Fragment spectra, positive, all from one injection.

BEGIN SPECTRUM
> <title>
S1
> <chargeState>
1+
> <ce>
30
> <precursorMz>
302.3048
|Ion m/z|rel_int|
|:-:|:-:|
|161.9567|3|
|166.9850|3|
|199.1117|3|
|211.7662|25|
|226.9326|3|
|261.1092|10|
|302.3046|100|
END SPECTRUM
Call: Best ion formula, uncertain: C18H40NO2+. It comes off at 2.6 min.

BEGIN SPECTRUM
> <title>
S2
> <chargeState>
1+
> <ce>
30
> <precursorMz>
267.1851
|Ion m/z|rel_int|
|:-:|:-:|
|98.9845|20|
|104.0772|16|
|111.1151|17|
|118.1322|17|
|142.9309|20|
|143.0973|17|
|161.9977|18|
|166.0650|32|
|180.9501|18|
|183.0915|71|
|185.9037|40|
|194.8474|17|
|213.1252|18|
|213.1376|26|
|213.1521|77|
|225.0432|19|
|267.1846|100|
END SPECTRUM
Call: Best ion formula, uncertain: C18H23N2+. It comes off at 2.6 min.

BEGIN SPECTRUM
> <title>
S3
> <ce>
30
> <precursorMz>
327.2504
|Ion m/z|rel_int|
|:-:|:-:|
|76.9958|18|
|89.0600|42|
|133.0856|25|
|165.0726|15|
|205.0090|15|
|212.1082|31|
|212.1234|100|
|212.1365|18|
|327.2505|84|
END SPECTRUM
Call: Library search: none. Formula: undetermined. By mass alone: 133.0856 C6H13O3+, 89.0600 C4H9O2+. It comes off at 2.6 min.

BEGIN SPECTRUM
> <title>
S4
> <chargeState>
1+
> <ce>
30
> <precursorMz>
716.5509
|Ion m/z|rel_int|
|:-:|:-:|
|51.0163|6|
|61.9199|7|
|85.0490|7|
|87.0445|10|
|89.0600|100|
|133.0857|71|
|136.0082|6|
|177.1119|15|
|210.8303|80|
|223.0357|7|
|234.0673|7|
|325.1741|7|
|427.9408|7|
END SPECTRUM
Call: [M+NH4]+ of C36H74O12; a weak lead is CCCCCCCCCCCCCCOCCOCCOCCOCCOCCOCCOCCOCCOCCOCCOCCO or something close to it. Likely class: Organooxygen compounds. It comes off at 2.6 min.
Chance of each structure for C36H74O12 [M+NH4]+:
CCCCCCCCCCCCCCOCCOCCOCCOCCOCCOCCOCCOCCOCCOCCOCCO 0.34
other 0.66
Peak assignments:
m/z 177.1119 C8H17O4+
m/z 133.0857 C6H13O3+
m/z 89.0600 C4H9O2+
m/z 87.0445 C4H7O2+

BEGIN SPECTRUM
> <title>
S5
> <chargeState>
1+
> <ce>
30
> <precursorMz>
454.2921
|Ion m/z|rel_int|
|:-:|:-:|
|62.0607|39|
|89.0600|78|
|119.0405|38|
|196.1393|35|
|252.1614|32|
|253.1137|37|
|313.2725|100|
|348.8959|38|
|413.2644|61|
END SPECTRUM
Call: Best ion formula, uncertain: C21H45NO7P+. It comes off at 2.6 min.

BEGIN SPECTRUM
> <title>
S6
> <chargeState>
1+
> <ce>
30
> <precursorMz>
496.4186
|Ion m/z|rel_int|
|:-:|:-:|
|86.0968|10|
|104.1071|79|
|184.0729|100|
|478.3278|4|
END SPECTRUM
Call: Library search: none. Formula: undetermined. By mass alone: 104.1071 C5H14NO+, 86.0968 C5H12N+. The spectrum may be mixed. It comes off at 2.7 min.

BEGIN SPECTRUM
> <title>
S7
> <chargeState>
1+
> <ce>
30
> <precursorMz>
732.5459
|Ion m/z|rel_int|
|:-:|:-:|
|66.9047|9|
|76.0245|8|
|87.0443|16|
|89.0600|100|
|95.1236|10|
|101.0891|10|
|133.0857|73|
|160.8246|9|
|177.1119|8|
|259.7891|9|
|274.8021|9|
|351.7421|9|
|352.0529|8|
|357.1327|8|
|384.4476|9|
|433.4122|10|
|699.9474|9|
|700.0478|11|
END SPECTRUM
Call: Best ion formula, uncertain: C36H78NO13+. This spectrum alone may not be enough to confirm it. It comes off at 2.7 min.
Chance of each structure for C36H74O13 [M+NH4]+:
CCCCCCCCCCCCOCCOCCOCCOCCOCCOCCOCCOCCOCCOCCOCCOCCO 0.25
other 0.75
Peak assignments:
m/z 177.1119 C8H17O4+
m/z 133.0857 C6H13O3+
m/z 89.0600 C4H9O2+
m/z 87.0443 C4H7O2+

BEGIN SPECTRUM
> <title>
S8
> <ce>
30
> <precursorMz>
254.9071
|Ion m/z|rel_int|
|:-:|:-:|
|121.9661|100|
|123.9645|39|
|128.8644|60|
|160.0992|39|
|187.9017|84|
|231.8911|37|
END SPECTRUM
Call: Likely inorganic or metal-containing ion. It comes off at 2.7 min.

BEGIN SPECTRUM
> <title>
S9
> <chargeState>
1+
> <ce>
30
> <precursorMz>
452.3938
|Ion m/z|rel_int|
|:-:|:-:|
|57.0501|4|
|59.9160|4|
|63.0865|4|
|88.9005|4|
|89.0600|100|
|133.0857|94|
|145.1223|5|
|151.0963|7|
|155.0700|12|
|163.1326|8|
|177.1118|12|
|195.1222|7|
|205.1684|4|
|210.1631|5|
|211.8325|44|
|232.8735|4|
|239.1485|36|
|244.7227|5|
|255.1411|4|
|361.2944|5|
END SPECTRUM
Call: [M+NH4]+ of C24H50O6; a weak lead is CCCCCCCCCCCCCCOCCOCCOCCOCCOCCO or something close to it. Likely class: Organooxygen compounds. It comes off at 2.7 min.
Chance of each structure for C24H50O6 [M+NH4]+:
CCCCCCCCCCCCCCOCCOCCOCCOCCOCCO 0.42
other 0.58
Peak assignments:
m/z 239.1485 C10H23O6+
m/z 195.1222 C8H19O5+
m/z 163.1326 C8H19O3+
m/z 155.0700 C8H11O3+
m/z 151.0963 C6H15O4+
m/z 145.1223 C8H17O2+

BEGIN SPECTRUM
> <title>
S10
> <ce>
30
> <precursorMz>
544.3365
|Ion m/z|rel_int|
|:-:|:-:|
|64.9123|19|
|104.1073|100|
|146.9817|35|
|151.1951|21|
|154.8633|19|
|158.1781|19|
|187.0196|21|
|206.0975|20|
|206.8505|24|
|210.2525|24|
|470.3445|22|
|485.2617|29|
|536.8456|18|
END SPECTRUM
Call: Probably LPC 18:1, C26H52NO7P, as [M+Na]+. It comes off at 2.7 min.

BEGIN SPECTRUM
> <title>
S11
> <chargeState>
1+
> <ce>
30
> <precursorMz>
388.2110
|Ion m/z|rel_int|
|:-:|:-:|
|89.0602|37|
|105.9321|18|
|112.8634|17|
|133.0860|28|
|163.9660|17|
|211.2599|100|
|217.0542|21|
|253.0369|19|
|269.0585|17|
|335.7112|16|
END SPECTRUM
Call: Best ion formula, uncertain: C22H30NO5+. Some main peaks are unassigned, so the spectrum may be mixed. It comes off at 2.7 min.

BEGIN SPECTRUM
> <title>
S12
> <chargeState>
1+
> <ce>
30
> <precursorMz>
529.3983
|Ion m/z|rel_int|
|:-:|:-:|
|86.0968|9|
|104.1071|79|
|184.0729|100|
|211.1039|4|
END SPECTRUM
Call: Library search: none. Tentative formulas, best first: C32H53N2O4+ (76% of fragment height); C25H58N2O7P+ (87% of fragment height). If C32H53N2O4+: fragment formulas: 104.1071 C5H14NO+, 86.0968 C5H12N+. It comes off at 2.7 min.

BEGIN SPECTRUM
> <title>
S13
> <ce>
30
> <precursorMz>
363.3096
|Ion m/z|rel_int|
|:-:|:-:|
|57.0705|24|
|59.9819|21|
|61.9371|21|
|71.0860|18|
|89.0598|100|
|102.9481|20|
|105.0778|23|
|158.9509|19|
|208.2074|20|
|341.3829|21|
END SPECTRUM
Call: [M+H]+ of C20H42O5; a weak lead is 3,6,9,12-Tetraoxatetracosan-1-ol, CCCCCCCCCCCCOCCOCCOCCOCCO or something close to it. Some main peaks are unassigned, so the spectrum may be mixed. It comes off at 2.7 min.

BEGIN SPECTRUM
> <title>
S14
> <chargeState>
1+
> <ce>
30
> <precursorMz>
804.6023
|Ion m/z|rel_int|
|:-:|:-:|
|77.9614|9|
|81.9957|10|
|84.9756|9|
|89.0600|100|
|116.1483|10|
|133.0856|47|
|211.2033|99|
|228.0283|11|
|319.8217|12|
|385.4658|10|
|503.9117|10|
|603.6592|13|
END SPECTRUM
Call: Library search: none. Formula: undetermined. By mass alone: 133.0856 C6H13O3+, 89.0600 C4H9O2+. It comes off at 2.7 min.

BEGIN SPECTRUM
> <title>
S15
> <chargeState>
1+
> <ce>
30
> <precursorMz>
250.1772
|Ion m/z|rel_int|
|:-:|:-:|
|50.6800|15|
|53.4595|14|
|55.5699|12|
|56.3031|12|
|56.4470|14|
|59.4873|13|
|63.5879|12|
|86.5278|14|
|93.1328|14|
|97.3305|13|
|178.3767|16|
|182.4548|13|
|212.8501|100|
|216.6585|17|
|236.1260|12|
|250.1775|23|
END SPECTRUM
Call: Composition C13H25NNaO2+; not identified further. Another ion of the same compound would help confirm this. Some main peaks are unassigned, so the spectrum may be mixed. It comes off at 2.8 min.

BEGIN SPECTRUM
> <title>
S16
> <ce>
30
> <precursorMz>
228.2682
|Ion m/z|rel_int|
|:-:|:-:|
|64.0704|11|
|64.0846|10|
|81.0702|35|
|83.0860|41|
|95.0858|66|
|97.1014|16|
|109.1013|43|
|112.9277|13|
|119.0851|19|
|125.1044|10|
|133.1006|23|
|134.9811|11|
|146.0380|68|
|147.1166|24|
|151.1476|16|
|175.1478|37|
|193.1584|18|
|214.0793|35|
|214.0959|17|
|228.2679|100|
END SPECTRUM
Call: Best ion formula, uncertain: C15H34N+. This spectrum alone may not be enough to confirm it. The spectrum may be mixed. It comes off at 2.8 min.

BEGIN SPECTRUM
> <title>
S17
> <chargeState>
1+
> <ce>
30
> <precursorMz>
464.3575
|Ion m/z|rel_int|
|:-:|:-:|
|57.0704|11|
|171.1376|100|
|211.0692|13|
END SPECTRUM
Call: [M+NH4]+ of C24H46O7, probably Tetraethylene glycol di(2-ethylhexanoate), CCCCC(CC)C(=O)OCCOCCOCCOCCOC(=O)C(CC)CCCC. It comes off at 2.8 min.
Chance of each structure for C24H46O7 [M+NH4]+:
Tetraethylene glycol di(2-ethylhexanoate), CCCCC(CC)C(=O)OCCOCCOCCOCCOC(=O)C(CC)CCCC 0.74
other 0.26
Peak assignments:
m/z 171.1376 C10H19O2+ (*CCOC(=O)C(CC)CCCC)
m/z 57.0704 C4H9+ (*CCCC)

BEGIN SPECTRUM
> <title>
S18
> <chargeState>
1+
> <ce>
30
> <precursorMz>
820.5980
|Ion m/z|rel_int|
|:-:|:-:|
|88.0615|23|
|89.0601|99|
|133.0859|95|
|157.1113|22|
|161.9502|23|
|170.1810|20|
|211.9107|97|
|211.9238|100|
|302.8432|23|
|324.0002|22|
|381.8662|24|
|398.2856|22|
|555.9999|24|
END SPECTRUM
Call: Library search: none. Formula: undetermined. By mass alone: 133.0859 C6H13O3+, 89.0601 C4H9O2+. It comes off at 2.8 min.

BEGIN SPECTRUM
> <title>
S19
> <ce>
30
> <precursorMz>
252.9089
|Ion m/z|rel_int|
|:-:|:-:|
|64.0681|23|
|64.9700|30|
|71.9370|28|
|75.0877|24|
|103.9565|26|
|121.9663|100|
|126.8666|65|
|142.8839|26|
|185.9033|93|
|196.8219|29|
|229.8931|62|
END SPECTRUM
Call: Likely inorganic or metal-containing ion. It comes off at 2.8 min.

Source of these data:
Acquired on: Thermo Q Exactive HF-X Orbitrap
Preparation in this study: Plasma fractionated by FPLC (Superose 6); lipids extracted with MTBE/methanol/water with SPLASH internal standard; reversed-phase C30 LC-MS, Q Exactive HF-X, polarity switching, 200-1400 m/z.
Run type: pooled QC
Method: reversed phase C30, polarity switching
Sample: material: Blood (plasma); sec fraction: QC Pool; chromatography: Reversed phase; Thermo Accucore C30 (150 x 2.1 mm, 2.6 µm)
Dataset: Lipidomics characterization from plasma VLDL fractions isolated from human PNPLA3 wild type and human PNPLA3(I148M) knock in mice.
